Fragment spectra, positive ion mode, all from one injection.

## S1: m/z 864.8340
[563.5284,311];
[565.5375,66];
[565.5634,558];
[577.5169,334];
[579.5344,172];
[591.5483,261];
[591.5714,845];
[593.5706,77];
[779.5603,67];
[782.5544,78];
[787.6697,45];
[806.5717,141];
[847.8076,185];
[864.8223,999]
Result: Composition C55H110NO5+; not identified further. A better scan would help confirm this. tR 673 s.

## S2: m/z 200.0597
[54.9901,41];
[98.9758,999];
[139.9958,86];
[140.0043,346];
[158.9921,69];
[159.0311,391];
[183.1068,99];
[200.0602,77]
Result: Likely calcium adduct ion: CaC7H14NO3+. Estimated probability 0.58. tR 1082 s.

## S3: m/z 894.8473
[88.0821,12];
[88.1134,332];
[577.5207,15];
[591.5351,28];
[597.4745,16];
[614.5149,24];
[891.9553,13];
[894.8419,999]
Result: Tentative composition C56H112NO6+. tR 631 s.

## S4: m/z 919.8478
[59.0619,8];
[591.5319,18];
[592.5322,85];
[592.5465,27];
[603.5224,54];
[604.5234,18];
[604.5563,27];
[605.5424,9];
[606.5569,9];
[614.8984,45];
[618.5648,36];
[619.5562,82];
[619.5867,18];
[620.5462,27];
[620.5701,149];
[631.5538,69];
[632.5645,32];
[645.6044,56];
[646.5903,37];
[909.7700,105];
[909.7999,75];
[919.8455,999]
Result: Tentative composition C57H111N2O6+. This ion alone may not settle the call. Estimated probability 0.79. tR 649 s.
Peak formulas, by exact mass: 919.8455 C57H111N2O6+ precursor; 645.6044 C39H81O6+; 632.5645 C40H74NO4+; 631.5538 C40H73NO4+•; 619.5562 C39H73NO4+•; 604.5563 C38H72N2O3+•; 603.5224 C38H69NO4+•; 592.5322 C37H70NO4+; 591.5319 C33H71N2O6+

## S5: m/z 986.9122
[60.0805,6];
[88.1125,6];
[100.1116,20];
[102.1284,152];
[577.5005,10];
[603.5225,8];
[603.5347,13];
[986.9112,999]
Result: Tentative composition C63H120NO6+. A better scan would help confirm this. Estimated probability 0.78. tR 640 s.
Peak formulas, by exact mass: 986.9112 C63H120NO6+ precursor; 603.5347 C39H71O4+

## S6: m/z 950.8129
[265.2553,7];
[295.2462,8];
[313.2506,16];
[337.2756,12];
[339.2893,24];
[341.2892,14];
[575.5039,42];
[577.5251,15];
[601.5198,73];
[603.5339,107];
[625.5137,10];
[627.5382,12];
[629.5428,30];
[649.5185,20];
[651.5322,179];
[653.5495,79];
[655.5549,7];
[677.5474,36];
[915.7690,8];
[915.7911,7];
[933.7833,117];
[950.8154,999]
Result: Composition C61H108NO6+; not identified further. tR 622 s.

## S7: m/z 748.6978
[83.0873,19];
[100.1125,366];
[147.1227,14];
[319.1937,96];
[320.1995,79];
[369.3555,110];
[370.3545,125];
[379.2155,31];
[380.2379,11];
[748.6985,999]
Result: Tentative composition C51H90NO2+. tR 641 s.

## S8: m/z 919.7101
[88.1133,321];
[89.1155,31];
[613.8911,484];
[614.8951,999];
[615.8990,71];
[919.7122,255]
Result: Tentative composition C57H100KO6+. This ion alone may not settle the call. tR 620 s.

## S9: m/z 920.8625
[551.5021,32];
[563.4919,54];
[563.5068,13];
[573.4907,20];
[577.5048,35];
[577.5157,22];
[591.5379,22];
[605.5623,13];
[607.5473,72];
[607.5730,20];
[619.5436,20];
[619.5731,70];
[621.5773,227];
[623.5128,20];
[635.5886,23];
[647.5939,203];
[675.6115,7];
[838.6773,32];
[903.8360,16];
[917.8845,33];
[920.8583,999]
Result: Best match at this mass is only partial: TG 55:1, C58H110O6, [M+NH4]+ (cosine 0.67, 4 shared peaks). tR 670 s.

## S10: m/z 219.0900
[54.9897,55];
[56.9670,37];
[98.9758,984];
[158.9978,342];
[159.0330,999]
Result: Likely metal adduct ion. Estimated probability 0.71. tR 1077 s.

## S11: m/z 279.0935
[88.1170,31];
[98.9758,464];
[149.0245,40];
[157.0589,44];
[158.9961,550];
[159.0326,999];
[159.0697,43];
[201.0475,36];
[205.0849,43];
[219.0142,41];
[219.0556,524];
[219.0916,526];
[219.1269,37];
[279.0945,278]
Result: Likely metal adduct ion. Estimated probability 0.62. tR 1080 s.

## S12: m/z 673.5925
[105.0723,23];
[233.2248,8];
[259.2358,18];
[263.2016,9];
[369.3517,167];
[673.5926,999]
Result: A weak lead: CE 20:4, C47H76O2, [M+H]+. Estimated probability 0.52. tR 636 s.
Peak formulas, by exact mass: 673.5926 C47H77O2+ precursor; 369.3517 C27H45+; 263.2016 C17H27O2+

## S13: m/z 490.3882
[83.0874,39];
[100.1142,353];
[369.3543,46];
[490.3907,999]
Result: Tentative composition C30H52NO4+. A better scan would help confirm this. tR 676 s.

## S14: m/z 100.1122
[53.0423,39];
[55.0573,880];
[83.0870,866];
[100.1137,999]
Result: Composition C6H14N+; not identified further. tR 1081 s.

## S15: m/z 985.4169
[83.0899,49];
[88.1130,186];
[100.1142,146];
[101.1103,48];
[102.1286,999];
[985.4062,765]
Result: Fragments with one fitting formula: 102.1286 C6H16N+, 88.1130 C5H14N+. tR 627 s.

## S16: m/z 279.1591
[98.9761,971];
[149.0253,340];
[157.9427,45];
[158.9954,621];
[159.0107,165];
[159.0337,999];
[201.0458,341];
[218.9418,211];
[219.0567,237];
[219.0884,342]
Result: Likely calcium adduct ion: CaC10H27N2O4+. Estimated probability 0.73. tR 671 s.

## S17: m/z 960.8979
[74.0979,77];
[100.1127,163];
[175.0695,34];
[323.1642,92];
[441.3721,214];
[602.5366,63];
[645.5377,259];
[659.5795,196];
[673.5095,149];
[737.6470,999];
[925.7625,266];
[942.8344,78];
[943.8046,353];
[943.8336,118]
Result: Tentative composition C61H118NO6+. A better scan would help confirm this. tR 650 s.

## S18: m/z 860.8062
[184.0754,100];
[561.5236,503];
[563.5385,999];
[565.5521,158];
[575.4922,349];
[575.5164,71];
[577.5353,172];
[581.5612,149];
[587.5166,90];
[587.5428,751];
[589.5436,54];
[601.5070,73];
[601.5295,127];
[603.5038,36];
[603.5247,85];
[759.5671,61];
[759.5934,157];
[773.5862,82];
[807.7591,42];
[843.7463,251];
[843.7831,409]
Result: Composition C55H106NO5+; not identified further. This ion alone may not settle the call. Estimated probability 0.93. tR 647 s.
Peak formulas, by exact mass: 843.7831 C55H103O5+ (loss of NH3); 807.7591 C55H99O3+ (loss of 2 H2O + NH3); 587.5428 C39H71O3+; 575.4922 C36H65NO4+•; 561.5236 C37H69O3+; 184.0754 C12H10NO+

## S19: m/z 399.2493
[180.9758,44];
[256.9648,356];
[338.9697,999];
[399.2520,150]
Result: Tentative composition C18H40O7P+. Some main peaks are unassigned, so the spectrum may be mixed. tR 871 s.

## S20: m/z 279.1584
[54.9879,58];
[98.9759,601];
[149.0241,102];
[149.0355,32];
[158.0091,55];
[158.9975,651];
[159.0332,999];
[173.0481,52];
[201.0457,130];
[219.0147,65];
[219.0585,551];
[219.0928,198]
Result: Likely calcium adduct ion: CaC10H27N2O4+. Estimated probability 0.73. tR 694 s.

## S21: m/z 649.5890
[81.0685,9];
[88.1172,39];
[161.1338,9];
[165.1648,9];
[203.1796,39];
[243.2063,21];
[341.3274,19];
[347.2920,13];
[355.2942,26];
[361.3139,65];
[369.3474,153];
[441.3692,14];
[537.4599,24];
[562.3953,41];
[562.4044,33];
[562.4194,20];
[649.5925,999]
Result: Tentative composition C45H77O2+. A better scan would help confirm this. tR 643 s.

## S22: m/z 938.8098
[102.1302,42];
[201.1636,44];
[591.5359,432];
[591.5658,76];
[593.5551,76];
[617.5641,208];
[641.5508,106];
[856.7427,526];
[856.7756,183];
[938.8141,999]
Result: Tentative composition C60H106NO6+. The selected precursor is its M+2 isotope peak. Estimated probability 0.77. tR 632 s.

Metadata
Method: positive mode
Run type: pooled QC
Project: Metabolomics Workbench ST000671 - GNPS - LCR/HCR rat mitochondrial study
